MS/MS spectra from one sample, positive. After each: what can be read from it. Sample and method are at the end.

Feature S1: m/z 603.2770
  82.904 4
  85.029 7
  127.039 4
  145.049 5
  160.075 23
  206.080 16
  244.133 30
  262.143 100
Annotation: Ion formula probably C30H44NaO11+. Another ion of the same compound would help confirm this. It comes off at 5.8 min.

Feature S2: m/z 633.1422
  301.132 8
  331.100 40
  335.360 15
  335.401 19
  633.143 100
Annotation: [M+Na]+ of C27H30O16; probably RUTIN, CC1OC(OCC2OC(Oc3c(-c4ccc(O)c(O)c4)oc4cc(O)cc(O)c4c3=O)C(O)C(O)C2O)C(O)C(O)C1O or a near isomer. It comes off at 4.4 min.

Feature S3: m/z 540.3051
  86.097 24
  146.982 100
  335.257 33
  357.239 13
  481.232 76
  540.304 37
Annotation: Tentatively the lipid LPC 18:3 (C26H48NO7P, [M+Na]+). It comes off at 7.5 min.
Peak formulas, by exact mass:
  86.097 C5H12N+
  146.982 C2H5NaO4P+
  481.232 C23H39NaO7P+ (loss of C3H9N)
  540.304 precursor

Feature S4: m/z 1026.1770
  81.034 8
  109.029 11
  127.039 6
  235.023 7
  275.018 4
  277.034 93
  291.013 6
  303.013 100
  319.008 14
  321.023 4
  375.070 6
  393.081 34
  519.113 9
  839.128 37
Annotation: Ion formula probably C45H40NO27+. Likely class: Tannins. It comes off at 5.2 min.
Peak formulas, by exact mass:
  81.034 C5H5O+
  109.029 C6H5O2+
  127.039 C6H7O3+
  275.018 C13H7O7+
  277.034 C13H9O7+
  291.013 C13H7O8+
  321.023 C14H9O9+
  375.070 C18H15O9+
  393.081 C18H17O10+
  519.113 C24H23O13+
  839.128 C38H31O22+

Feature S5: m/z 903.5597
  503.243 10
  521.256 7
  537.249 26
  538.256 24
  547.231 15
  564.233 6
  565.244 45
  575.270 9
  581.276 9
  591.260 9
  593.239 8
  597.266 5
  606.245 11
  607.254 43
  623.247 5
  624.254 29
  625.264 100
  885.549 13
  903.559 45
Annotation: [M+H]+ of C55H74N4O7; a weak lead is C=Cc1c(C)c2cc3nc(c4c5nc(cc6[nH]c(cc1[nH]2)c(C)c6CC)C(C)=C5C(=O)OC4(O)C(=O)OC)C(CCC(=O)OCC=C(C)CCCC(C)CCCC(C)CCCC(C)C)C3C or something close to it. Likely class: Tetrapyrroles and derivatives. It comes off at 7.8 min.
Peak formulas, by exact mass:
  537.249 C32H33N4O4+
  538.256 C29H36N3O7+
  547.231 C30H33N3O7+•
  565.244 C33H33N4O5+
  581.276 C34H37N4O5+
  591.260 C35H35N4O5+
  593.239 C34H33N4O6+
  606.245 C35H34N4O6+•
  607.254 C35H35N4O6+
  625.264 C35H37N4O7+
  885.549 C55H73N4O6+ (loss of H2O)
  903.559 precursor
Chance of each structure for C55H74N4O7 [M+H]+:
  C=Cc1c(C)c2cc3nc(c4c5nc(cc6[nH]c(cc1[nH]2)c(C)c6CC)C(C)=C5C(=O)OC4(O)C(=O)OC)C(CCC(=O)OCC=C(C)CCCC(C)CCCC(C)CCCC(C)C)C3C 61%
  other 39%

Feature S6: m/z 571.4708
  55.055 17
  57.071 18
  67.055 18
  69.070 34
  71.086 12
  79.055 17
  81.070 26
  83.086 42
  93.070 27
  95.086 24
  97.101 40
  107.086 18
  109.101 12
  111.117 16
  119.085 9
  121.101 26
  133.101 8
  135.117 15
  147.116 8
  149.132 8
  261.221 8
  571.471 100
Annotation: Ion formula probably C37H63O4+. It comes off at 7.6 min.
Peak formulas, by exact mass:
  55.055 C4H7+
  57.071 C4H9+
  67.055 C5H7+
  69.070 C5H9+
  71.086 C5H11+
  79.055 C6H7+
  81.070 C6H9+
  83.086 C6H11+
  93.070 C7H9+
  95.086 C7H11+
  97.101 C7H13+
  107.086 C8H11+
  109.101 C8H13+
  111.117 C8H15+
  119.085 C9H11+
  121.101 C9H13+
  133.101 C10H13+
  135.117 C10H15+
  147.116 C11H15+
  149.132 C11H17+
  261.221 C18H29O+
  571.471 precursor

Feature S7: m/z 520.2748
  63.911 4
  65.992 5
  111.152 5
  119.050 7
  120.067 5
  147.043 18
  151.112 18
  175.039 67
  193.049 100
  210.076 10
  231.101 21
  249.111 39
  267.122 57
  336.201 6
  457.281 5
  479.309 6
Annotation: Ion formula probably C24H42NO11+. A better scan would help confirm this. It comes off at 6.5 min.
Peak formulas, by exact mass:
  119.050 C8H7O+
  147.043 C9H7O2+
  151.112 C10H15O+
  175.039 C10H7O3+
  193.049 C10H9O4+
  210.076 C10H12NO4+
  231.101 C14H15O3+
  267.122 C14H19O5+
  336.201 C15H30NO7+

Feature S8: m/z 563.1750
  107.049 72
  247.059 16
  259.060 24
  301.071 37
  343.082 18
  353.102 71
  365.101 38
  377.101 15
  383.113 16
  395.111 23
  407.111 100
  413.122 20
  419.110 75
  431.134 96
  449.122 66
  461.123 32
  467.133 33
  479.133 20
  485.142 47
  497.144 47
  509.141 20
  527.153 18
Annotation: Ion formula C27H31O13+; adduct and structure open. It comes off at 4.4 min.
Peak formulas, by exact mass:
  107.049 C7H7O+
  247.059 C13H11O5+
  259.060 C14H11O5+
  301.071 C16H13O6+
  343.082 C18H15O7+
  353.102 C20H17O6+
  365.101 C21H17O6+
  383.113 C21H19O7+
  395.111 C22H19O7+
  413.122 C22H21O8+
  431.134 C22H23O9+
  449.122 C25H21O8+
  461.123 C26H21O8+
  467.133 C25H23O9+ (loss of C2H8O4)
  479.133 C26H23O9+ (loss of CH8O4)
  497.144 C26H25O10+ (loss of CH6O3)
  527.153 C27H27O11+ (loss of 2 H2O)

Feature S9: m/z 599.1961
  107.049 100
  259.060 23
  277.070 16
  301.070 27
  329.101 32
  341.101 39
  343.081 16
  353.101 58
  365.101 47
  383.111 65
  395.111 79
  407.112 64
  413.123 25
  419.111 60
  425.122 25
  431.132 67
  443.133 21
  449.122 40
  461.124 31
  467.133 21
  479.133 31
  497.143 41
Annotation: [M+H]+ of C27H34O15, probably Phloretin + C-Hex, C-Hex, O=C(CCc1ccc(O)cc1)c1c(O)c(C2OC(CO)C(O)C(O)C2O)c(O)c(C2OC(CO)C(O)C(O)C2O)c1O. Likely class: Linear 1,3-diarylpropanoids. It comes off at 4.4 min.
Peak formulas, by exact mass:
  107.049 C7H7O+ hydroxybenzyl
  259.060 C14H11O5+
  277.070 C14H13O6+
  301.070 C16H13O6+
  329.101 C18H17O6+
  341.101 C19H17O6+
  343.081 C18H15O7+
  419.111 C24H19O7+
  431.132 C22H23O9+
  449.122 C25H21O8+
  467.133 C25H23O9+
  479.133 C26H23O9+
  497.143 C26H25O10+
Chance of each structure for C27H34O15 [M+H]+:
  Phloretin + C-Hex, C-Hex, O=C(CCc1ccc(O)cc1)c1c(O)c(C2OC(CO)C(O)C(O)C2O)c(O)c(C2OC(CO)C(O)C(O)C2O)c1O 75%
  O=C(CCc1cc(C2OC(CO)C(O)C(O)C2O)c(O)c(C2OC(CO)C(O)C(O)C2O)c1)c1c(O)cc(O)cc1O 4%
  other 21%

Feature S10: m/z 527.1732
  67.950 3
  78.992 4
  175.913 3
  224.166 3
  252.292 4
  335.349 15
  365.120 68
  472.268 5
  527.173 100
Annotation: Ion formula probably C22H32NaO13+. It comes off at 4.3 min.
Peak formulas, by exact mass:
  365.120 C16H22NaO8+
  527.173 precursor

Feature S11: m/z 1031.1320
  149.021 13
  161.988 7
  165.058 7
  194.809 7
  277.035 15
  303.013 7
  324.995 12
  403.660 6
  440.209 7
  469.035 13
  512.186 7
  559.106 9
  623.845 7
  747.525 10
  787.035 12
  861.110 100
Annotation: Ion formula probably C45H36NaO27+. Likely class: Tannins. Another ion of the same compound would help confirm this. It comes off at 5.2 min.
Peak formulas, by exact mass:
  149.021 C6H6NaO3+
  277.035 C13H9O7+
  861.110 C38H30NaO22+

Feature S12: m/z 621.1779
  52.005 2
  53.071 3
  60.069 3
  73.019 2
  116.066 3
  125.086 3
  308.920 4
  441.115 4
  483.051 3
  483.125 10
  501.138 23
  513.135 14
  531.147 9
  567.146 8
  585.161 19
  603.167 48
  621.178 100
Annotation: [M+Na]+ of C27H34O15; best candidate, uncertain: Phloretin + C-Hex, C-Hex, O=C(CCc1ccc(O)cc1)c1c(O)c(C2OC(CO)C(O)C(O)C2O)c(O)c(C2OC(CO)C(O)C(O)C2O)c1O. Likely class: Linear 1,3-diarylpropanoids. It comes off at 4.4 min.
Peak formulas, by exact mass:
  441.115 C21H22NaO9+
  483.125 C23H24NaO10+
  513.135 C24H26NaO11+
  531.147 C24H28NaO12+ (loss of C3H6O3)
  603.167 C27H32NaO14+ (loss of H2O)
  621.178 precursor
Chance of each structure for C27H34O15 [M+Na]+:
  Phloretin + C-Hex, C-Hex, O=C(CCc1ccc(O)cc1)c1c(O)c(C2OC(CO)C(O)C(O)C2O)c(O)c(C2OC(CO)C(O)C(O)C2O)c1O 50%
  O=C(CCc1cc(C2OC(CO)C(O)C(O)C2O)c(O)c(C2OC(CO)C(O)C(O)C2O)c1)c1c(O)cc(O)cc1O 8%
  O=C(CCc1ccc(O)c(C2OC(CO)C(O)C(O)C2O)c1C1OC(CO)C(O)C(O)C1O)c1c(O)cc(O)cc1O 6%
  O=C(CCc1cccc(O)c1)c1c(O)c(C2OC(CO)C(O)C(O)C2O)c(O)c(C2OC(CO)C(O)C(O)C2O)c1O (in silico) 5%
  other 31%

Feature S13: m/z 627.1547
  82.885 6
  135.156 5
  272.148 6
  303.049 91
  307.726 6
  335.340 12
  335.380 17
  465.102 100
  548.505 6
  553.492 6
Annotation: [M+H]+ of C27H30O17; a weak lead is Quercetin-3,4'-O-di-beta-glucoside, O=c1c(OC2OC(CO)C(O)C(O)C2O)c(-c2ccc(OC3OC(CO)C(O)C(O)C3O)c(O)c2)oc2cc(O)cc(O)c12 or something close to it. Likely class: Flavonoids. It comes off at 4.5 min.
Peak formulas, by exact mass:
  303.049 C15H11O7+
  465.102 C21H21O12+
Chance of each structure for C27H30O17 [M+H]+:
  q-Gal-glu, O=c1c(OC2OC(CO)C(O)C(O)C2O)c(-c2ccc(O)c(O)c2)oc2cc(OC3OC(CO)C(O)C(O)C3O)cc(O)c12 14%
  Quercetin 7,4'-diglucoside, O=c1c(O)c(-c2ccc(OC3OC(CO)C(O)C(O)C3O)c(O)c2)oc2cc(OC3OC(CO)C(O)C(O)C3O)cc(O)c12 5%
  Quercetin-3,4'-O-di-beta-glucoside, O=c1c(OC2OC(CO)C(O)C(O)C2O)c(-c2ccc(OC3OC(CO)C(O)C(O)C3O)c(O)c2)oc2cc(O)cc(O)c12 4%
  Linocinamarin, O=c1c(OC2OC(CO)C(O)C(O)C2O)c(-c2ccc(O)cc2)oc2c(OC3OC(CO)C(O)C(O)C3O)c(O)cc(O)c12 3%
  other 74%

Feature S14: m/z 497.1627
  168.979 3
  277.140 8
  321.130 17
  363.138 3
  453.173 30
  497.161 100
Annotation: Ion formula probably C21H30NaO12+. It comes off at 4.9 min.
Peak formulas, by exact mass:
  321.130 C15H22NaO6+
  453.173 C20H30NaO10+ (loss of CO2)
  497.161 precursor

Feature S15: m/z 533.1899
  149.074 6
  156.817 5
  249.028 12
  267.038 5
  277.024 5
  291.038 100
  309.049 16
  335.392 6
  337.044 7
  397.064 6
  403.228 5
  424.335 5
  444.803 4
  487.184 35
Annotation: Precursor loses CH2O2 to 487.184. Tentative formulas, best first: C22H34N2O11P+ 0.13. It comes off at 5.1 min.

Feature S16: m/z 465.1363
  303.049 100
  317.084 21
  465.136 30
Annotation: Likely formula C20H26O11 ([M+Na]+, ion C20H26NaO11+). Likely class: Cinnamic acids and derivatives. It comes off at 4.5 min.
Peak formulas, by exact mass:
  303.049 C13H12NaO7+
  317.084 C11H18NaO9+
  465.136 precursor
Chance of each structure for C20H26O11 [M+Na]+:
  O=C(C=Cc1ccccc1)OC1OC(COC2OCC(O)C(O)C2O)C(O)C(O)C1O 17%
  1-O-E-Cinnamoyl-(6-arabinosylglucose), O=C(C=Cc1ccccc1)OC1OC(COC2OC(CO)C(O)C2O)C(O)C(O)C1O 6%
  other 77%

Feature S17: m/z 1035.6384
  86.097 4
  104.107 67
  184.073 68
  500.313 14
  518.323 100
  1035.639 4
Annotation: Probably LPC 18:3, C26H48NO7P, as [2M+H]+. Another ion of the same compound would help confirm this. It comes off at 7.6 min.
Peak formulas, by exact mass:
  86.097 C5H12N+
  104.107 C5H14NO+
  184.073 C5H15NO4P+
  500.313 C26H47NO6P+
  518.323 C26H49NO7P+
  1035.639 precursor

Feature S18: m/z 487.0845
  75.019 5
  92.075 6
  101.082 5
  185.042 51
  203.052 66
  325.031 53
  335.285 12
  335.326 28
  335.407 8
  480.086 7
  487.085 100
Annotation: [M+Na]+ of C21H20O12; a weak lead is Isoquercitroside, O=c1c(OC2OC(C(O)CO)C(O)C2O)c(-c2ccc(O)c(O)c2)oc2cc(O)cc(O)c12 or something close to it. It comes off at 4.5 min.
Peak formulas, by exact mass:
  185.042 C6H10NaO5+
  203.052 C6H12NaO6+
  325.031 C15H10NaO7+
  487.085 precursor
Chance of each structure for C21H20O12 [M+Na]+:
  Isoquercitroside, O=c1c(OC2OC(C(O)CO)C(O)C2O)c(-c2ccc(O)c(O)c2)oc2cc(O)cc(O)c12 16%
  Hyperoside, O=c1c(OC2OC(CO)C(O)C(O)C2O)c(-c2ccc(O)c(O)c2)oc2cc(O)cc(O)c12 5%
  other 79%

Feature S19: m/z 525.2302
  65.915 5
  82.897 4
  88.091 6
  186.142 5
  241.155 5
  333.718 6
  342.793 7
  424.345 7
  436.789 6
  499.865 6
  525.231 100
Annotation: Ion formula probably C24H38NaO11+. Another ion of the same compound would help confirm this. It comes off at 6.5 min.

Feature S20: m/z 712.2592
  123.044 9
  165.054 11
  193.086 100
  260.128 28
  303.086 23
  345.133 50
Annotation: Ion formula probably C34H43NNaO14+. Another ion of the same compound would help confirm this. It comes off at 5.2 min.
Peak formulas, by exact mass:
  123.044 C7H7O2+
  165.054 C9H9O3+
  193.086 C11H13O3+
  260.128 C15H18NO3+
  303.086 C16H15O6+

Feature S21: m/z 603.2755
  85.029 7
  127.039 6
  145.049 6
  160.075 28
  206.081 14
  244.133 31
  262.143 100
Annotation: Small ions: 85.029 C4H5O2+. Tentative formulas, best first: C27H43N2O13+ 0.21. It comes off at 5.5 min.

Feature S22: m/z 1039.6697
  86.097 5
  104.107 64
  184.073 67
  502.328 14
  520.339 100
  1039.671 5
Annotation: Ion formula probably C52H101N2O14P2+. It comes off at 7.9 min.
Peak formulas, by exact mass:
  86.097 C5H12N+
  104.107 C5H14NO+
  184.073 C5H15NO4P+
  502.328 C26H49NO6P+
  1039.671 precursor

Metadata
Source: Arctostaphylos uva-ursi
Mass spectrometer: Orbitrap Fusion
Material: flower
Setting: botanical garden, adult live plants
Dataset: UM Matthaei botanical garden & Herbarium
Keywords: Plant peptides
